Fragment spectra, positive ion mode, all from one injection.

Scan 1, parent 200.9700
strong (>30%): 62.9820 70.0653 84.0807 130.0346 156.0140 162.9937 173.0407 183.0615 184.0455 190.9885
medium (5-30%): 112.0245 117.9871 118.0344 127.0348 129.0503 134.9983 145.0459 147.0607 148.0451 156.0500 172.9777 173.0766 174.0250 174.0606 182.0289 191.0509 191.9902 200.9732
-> Likely inorganic or metal-containing ion. This scan alone may not settle the call. Estimated probability 0.78. RT 13 s.

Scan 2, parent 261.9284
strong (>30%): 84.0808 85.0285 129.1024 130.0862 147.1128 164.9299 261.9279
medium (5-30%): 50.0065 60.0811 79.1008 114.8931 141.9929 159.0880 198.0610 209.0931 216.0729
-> Low-mass fragments fit 60.0811 C3H10N+. RT 14 s.

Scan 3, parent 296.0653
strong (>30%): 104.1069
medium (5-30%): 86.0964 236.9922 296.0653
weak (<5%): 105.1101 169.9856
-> [M+K]+ of C8H20NO6P, probably Glycero-3-phosphocholine, C[N+](C)(C)CCOP(=O)([O-])OCC(O)CO. Estimated probability 0.87. RT 15 s.
Annotated peaks: 86.0964 C5H12N+; 104.1069 C5H14NO+ choline; 236.9922 C5H11KO6P+ from *CCOP(=O)([O-])OCC(O)CO; 296.0653 C8H20KNO6P+ (precursor)
Candidates for C8H20NO6P [M+K]+, with the chance of each: Glycero-3-phosphocholine, C[N+](C)(C)CCOP(=O)([O-])OCC(O)CO, p=0.87; not listed, p=0.13

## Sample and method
Species: Mus musculus
MS platform: Q Exactive
Extract: methanol-water (1:1)
Material: kidney
Method: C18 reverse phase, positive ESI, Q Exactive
Sex: female
Project: ABX 3D Mouse Plates 17-21
Keywords: Antibiotics, mouse models
Accession: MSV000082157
